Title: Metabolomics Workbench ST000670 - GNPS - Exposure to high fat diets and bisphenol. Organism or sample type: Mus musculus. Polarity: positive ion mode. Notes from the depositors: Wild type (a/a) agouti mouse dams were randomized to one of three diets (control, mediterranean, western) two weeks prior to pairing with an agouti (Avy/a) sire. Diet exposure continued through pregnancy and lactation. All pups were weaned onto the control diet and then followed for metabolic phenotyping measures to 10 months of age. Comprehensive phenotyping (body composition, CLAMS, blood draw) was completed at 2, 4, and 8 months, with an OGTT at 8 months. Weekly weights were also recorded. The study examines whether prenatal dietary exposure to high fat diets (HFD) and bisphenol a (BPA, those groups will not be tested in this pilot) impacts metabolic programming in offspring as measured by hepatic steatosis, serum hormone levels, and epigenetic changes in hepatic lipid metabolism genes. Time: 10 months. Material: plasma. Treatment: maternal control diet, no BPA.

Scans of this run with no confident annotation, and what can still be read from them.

{"SpectrumId": 1, "PrecursorMz": 956.8666, "RtS": 617, "masses": [60.083, 102.129, 939.766, 942.845, 943.708, 956.861], "heights": [1, 35, 4, 58, 1, 100], "label": ["", "", "", "C60H112NO6+", "", "C61H114NO6+ (precursor)"]}
ID: Best ion formula, uncertain: C61H114NO6+. Class: Glycerolipids. A better scan would help confirm this.

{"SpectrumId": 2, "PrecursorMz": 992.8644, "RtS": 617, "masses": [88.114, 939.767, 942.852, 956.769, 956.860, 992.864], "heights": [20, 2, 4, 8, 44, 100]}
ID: Best ion formula, uncertain: C64H114NO6+. A better scan would help confirm this.

{"SpectrumId": 3, "PrecursorMz": 1006.8885, "RtS": 618, "masses": [102.129, 956.759, 956.859, 989.667, 992.704, 992.859, 993.753, 1006.878], "heights": [26, 1, 11, 1, 1, 99, 1, 100], "label": ["", "", "C61H114NO6+", "", "", "C64H114NO6+", "", "C65H116NO6+ (precursor)"]}
ID: Best ion formula, uncertain: C65H116NO6+. A better scan would help confirm this.

{"SpectrumId": 4, "PrecursorMz": 982.8781, "RtS": 623, "masses": [60.083, 102.129, 577.521, 965.740, 968.863, 979.721, 982.877], "heights": [1, 42, 1, 1, 58, 1, 100], "label": ["", "", "", "", "C62H114NO6+", "", "C63H116NO6+ (precursor)"]}
ID: Best ion formula, uncertain: C63H116NO6+. A better scan would help confirm this.

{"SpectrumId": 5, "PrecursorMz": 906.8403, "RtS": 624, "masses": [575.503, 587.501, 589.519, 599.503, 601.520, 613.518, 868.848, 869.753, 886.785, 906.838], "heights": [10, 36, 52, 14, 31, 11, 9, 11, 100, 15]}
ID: Best ion formula, uncertain: C57H112NO6+. Some main peaks are unassigned, so the spectrum may be mixed.

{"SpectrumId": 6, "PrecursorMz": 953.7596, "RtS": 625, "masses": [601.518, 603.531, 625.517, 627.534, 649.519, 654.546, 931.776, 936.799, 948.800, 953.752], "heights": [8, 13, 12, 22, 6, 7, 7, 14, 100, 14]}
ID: Best ion formula, uncertain: C61H102NaO6+.

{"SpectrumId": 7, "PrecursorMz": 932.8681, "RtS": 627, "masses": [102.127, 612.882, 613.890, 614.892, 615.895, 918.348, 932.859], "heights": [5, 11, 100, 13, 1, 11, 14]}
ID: Best ion formula, uncertain: C59H114NO6+. A better scan would help confirm this. Some main peaks are unassigned, so the spectrum may be mixed.

{"SpectrumId": 8, "PrecursorMz": 958.8809, "RtS": 628, "masses": [60.082, 102.128, 944.862, 945.375, 955.784, 958.877], "heights": [1, 44, 43, 1, 1, 100], "label": ["", "", "C60H114NO6+", "", "", "C61H116NO6+ (precursor)"]}
ID: Best ion formula, uncertain: C61H116NO6+.

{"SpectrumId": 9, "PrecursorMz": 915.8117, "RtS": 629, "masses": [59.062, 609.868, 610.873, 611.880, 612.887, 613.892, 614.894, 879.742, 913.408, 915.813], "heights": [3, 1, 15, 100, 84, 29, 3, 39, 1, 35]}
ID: Best ion formula, uncertain: C57H107N2O6+. This ion alone may not settle the call. Some main peaks are unassigned, so the spectrum may be mixed.

{"SpectrumId": 10, "PrecursorMz": 381.3510, "RtS": 633, "masses": [121.101, 135.117, 147.118, 149.132, 159.117, 161.132, 201.162, 255.212, 297.261, 381.351], "heights": [4, 5, 12, 6, 9, 11, 4, 6, 7, 100], "label": ["C9H13+", "C10H15+", "C11H15+", "C11H17+", "C12H15+", "C12H17+", "C15H21+", "C19H27+", "", "C28H45+ (precursor)"]}
ID: Best ion formula, uncertain: C28H45+.

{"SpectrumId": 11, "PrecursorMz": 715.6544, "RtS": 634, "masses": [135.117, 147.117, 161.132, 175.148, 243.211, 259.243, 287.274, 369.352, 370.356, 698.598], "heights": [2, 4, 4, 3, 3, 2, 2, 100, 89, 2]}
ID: Candidate ion formulas, none certain: C42H87N2O6+, score 0.29.

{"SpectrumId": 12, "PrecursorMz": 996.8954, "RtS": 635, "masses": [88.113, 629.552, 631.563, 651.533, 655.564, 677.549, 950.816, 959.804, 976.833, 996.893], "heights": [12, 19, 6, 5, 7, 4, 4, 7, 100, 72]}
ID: Best ion formula, uncertain: C64H118NO6+. A better scan would help confirm this.

{"SpectrumId": 13, "PrecursorMz": 695.5797, "RtS": 637, "masses": [147.116, 161.133, 243.211, 327.229, 369.351, 370.355, 371.357, 580.534, 692.626, 695.571], "heights": [2, 3, 2, 7, 24, 37, 14, 3, 2, 100], "label": ["C11H15+", "C12H17+", "C18H27+", "C20H32NaO2+", "", "", "", "", "", "C47H76NaO2+ (precursor)"]}
ID: Tentatively the lipid CE 20:4 (C47H76O2, [M+Na]+). This ion alone may not settle the call.

{"SpectrumId": 14, "PrecursorMz": 673.5910, "RtS": 639, "masses": [305.249, 369.352, 370.357, 371.292, 371.360, 385.310, 397.314, 465.374, 561.466, 673.591], "heights": [3, 30, 5, 2, 19, 3, 3, 2, 2, 100], "label": ["C20H33O2+", "C27H45+", "", "C25H39O2+", "", "C26H41O2+", "", "C32H49O2+", "C39H61O2+", "C47H77O2+ (precursor)"]}
ID: Probably CE 20:4, C47H76O2, as [M+H]+.

{"SpectrumId": 15, "PrecursorMz": 728.6350, "RtS": 640, "masses": [147.116, 161.133, 369.352, 370.356, 371.359, 372.362, 383.368, 673.594, 693.627, 728.633], "heights": [3, 4, 12, 37, 43, 18, 100, 3, 24, 26], "label": ["", "C12H17+", "C27H45+", "", "", "", "C28H47+", "", "", "C50H82NO2+ (precursor)"]}
ID: Ion formula C50H82NO2+; adduct and structure open. Class: Steroids and steroid derivatives. A better scan would help confirm this.

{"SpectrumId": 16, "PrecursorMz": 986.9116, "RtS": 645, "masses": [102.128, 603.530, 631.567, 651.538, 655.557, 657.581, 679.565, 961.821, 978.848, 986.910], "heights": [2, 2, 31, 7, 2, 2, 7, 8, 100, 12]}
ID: Ion formula C63H120NO6+; adduct and structure open. A better scan would help confirm this. Some main peaks are unassigned, so the spectrum may be mixed.

{"SpectrumId": 17, "PrecursorMz": 649.5974, "RtS": 646, "masses": [133.101, 147.116, 159.116, 161.132, 175.148, 215.180, 243.210, 361.309, 369.350, 649.591], "heights": [5, 12, 5, 12, 4, 5, 4, 7, 100, 63], "label": ["C10H13+", "C11H15+", "C12H15+", "C12H17+", "C13H19+", "C16H23+", "C18H27+", "C24H41O2+", "C27H45+", "C45H77O2+ (precursor)"]}
ID: Tentatively the lipid CE 18:2 (C45H76O2, [M+H]+).

{"SpectrumId": 18, "PrecursorMz": 671.5704, "RtS": 647, "masses": [147.117, 161.132, 162.136, 175.147, 243.211, 303.229, 369.351, 370.355, 667.620, 671.572], "heights": [1, 2, 1, 1, 1, 3, 20, 25, 1, 100], "label": ["C11H15+", "C12H17+", "", "", "C18H27+", "C18H32NaO2+", "", "", "", "C45H76NaO2+ (precursor)"]}
ID: Tentatively the lipid CE 18:2 (C45H76O2, [M+Na]+). A better scan would help confirm this.

{"SpectrumId": 19, "PrecursorMz": 742.6441, "RtS": 648, "masses": [147.117, 161.133, 243.210, 257.227, 369.351, 370.353, 397.382, 700.621, 717.631, 742.646], "heights": [5, 4, 4, 3, 75, 100, 72, 5, 37, 19], "label": ["C11H15+", "C12H17+", "", "", "C27H45+", "", "C29H49+", "", "", "C51H84NO2+ (precursor)"]}
ID: Best ion formula, uncertain: C51H84NO2+. A better scan would help confirm this.

{"SpectrumId": 20, "PrecursorMz": 478.3895, "RtS": 654, "masses": [88.113, 135.117, 147.117, 161.133, 175.148, 215.180, 229.193, 257.225, 383.367, 478.389], "heights": [99, 3, 5, 7, 4, 3, 3, 3, 100, 27], "label": ["C5H14N+", "", "C11H15+", "C12H17+", "C13H19+", "", "", "", "C28H47+", "C29H52NO4+ (precursor)"]}
ID: Best ion formula, uncertain: C29H52NO4+.

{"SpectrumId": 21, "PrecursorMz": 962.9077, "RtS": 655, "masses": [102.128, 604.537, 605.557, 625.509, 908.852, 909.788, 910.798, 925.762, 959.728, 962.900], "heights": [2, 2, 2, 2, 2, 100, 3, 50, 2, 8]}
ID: Best ion formula, uncertain: C61H120NO6+.

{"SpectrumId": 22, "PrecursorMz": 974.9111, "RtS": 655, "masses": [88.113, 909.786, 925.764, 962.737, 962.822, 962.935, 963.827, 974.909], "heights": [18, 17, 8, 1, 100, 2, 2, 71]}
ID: Best ion formula, uncertain: C62H120NO6+. A better scan would help confirm this. Some main peaks are unassigned, so the spectrum may be mixed.

{"SpectrumId": 23, "PrecursorMz": 988.9282, "RtS": 655, "masses": [102.128, 871.790, 909.784, 925.761, 962.821, 971.822, 974.714, 974.910, 975.799, 988.924], "heights": [14, 2, 12, 4, 72, 2, 1, 100, 2, 40], "label": ["", "", "", "", "", "", "", "C62H120NO6+", "", "C63H122NO6+ (precursor)"]}
ID: Best ion formula, uncertain: C63H122NO6+.

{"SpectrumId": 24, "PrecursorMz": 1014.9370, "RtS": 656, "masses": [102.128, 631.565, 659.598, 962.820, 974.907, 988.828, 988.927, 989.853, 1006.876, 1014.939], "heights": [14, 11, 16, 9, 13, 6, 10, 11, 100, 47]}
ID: Ion formula C65H124NO6+; adduct and structure open.

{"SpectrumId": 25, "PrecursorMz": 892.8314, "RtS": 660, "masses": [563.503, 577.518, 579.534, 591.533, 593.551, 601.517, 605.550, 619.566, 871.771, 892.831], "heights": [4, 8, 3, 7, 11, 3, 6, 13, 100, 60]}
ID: Ion formula C56H110NO6+; adduct and structure open. A better scan would help confirm this. Some main peaks are unassigned, so the spectrum may be mixed.

{"SpectrumId": 26, "PrecursorMz": 880.8395, "RtS": 667, "masses": [369.352, 551.502, 579.533, 581.546, 593.545, 607.563, 614.185, 635.592, 666.613, 673.586], "heights": [17, 49, 51, 6, 10, 100, 5, 5, 8, 90], "label": ["C27H45+", "C35H67O4+", "C37H71O4+", "", "", "C39H75O4+", "", "", "", ""]}
ID: Best ion formula, uncertain: C55H110NO6+. Class: Glycerolipids.

{"SpectrumId": 27, "PrecursorMz": 492.4052, "RtS": 669, "masses": [60.083, 102.128, 363.175, 409.253, 419.238, 475.296, 478.391, 478.469, 492.401], "heights": [3, 100, 3, 1, 1, 3, 32, 2, 23], "label": ["", "C6H16N+", "", "", "", "", "C29H52NO4+", "", "C30H54NO4+ (precursor)"]}
ID: Best ion formula, uncertain: C30H54NO4+.

{"SpectrumId": 28, "PrecursorMz": 914.8548, "RtS": 669, "masses": [475.296, 478.388, 492.399, 565.554, 599.509, 612.884, 617.585, 619.595, 619.613, 897.825], "heights": [6, 14, 19, 13, 18, 7, 100, 8, 7, 39], "label": ["", "C29H52NO4+", "", "C37H73O3+", "", "", "C41H77O3+", "", "", "C59H109O5+"]}
ID: Best ion formula, uncertain: C59H112NO5+.

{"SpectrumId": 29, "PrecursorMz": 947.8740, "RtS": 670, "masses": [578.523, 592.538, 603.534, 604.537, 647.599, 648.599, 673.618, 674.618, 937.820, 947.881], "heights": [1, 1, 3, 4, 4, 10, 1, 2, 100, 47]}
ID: Ion formula C59H115N2O6+; adduct and structure open. This ion alone may not settle the call. Some main peaks are unassigned, so the spectrum may be mixed.

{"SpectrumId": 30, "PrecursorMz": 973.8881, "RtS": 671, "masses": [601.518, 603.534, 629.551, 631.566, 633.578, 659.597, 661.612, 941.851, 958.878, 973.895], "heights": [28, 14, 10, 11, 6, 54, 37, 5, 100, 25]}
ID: Best ion formula, uncertain: C61H117N2O6+. This ion alone may not settle the call.
